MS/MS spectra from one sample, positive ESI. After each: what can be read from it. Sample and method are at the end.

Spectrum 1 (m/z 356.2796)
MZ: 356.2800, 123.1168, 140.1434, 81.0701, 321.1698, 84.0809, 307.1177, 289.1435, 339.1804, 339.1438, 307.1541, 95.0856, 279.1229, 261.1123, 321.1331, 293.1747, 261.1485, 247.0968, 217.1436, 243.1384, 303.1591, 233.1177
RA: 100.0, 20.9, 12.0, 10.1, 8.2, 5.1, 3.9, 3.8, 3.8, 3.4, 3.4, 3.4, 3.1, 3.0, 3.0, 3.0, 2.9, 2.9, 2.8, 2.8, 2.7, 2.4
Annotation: Tentative composition C20H38NO4+. The call may need more than this one scan. Observed at 7.5 min.

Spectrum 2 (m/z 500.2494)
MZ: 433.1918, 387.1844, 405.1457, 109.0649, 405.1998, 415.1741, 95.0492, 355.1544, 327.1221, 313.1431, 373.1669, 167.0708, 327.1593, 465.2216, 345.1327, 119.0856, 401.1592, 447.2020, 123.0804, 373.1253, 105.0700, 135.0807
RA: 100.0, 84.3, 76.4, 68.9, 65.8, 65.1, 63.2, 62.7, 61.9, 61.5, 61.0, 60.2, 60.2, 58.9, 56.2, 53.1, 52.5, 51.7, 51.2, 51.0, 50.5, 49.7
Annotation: The ion is C24H38NO10+. Observed at 7.6 min.
Assigned peaks: 447.2020 C24H31O8+ loss of 2 H2O + NH3; 415.1741 C23H27O7+ loss of CH11NO3; 405.1998 C18H31NO9+•; 401.1592 C22H25O7+ loss of C2H13NO3; 355.1544 C21H23O5+; 167.0708 C9H11O3+; 135.0807 C9H11O+; 123.0804 C8H11O+; 119.0856 C9H11+; 109.0649 C7H9O+; 105.0700 C8H9+; 95.0492 C6H7O+

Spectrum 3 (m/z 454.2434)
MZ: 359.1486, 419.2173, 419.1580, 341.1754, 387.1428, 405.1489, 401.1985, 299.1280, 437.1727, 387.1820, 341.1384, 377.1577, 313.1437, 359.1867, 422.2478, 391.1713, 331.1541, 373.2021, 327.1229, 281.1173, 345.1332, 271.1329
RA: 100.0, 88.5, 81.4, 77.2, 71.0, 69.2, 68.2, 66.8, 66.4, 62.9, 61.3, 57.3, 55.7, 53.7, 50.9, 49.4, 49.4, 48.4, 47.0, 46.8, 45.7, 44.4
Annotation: Likely formula C23H32O8 ([M+NH4]+, ion C23H36NO8+). Observed at 7.6 min.

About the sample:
Mass spectrometer: Q Exactive
Run details: material: DOM standard; run type: standard
Study: Moorea2021 Diel PearlJam Recharge
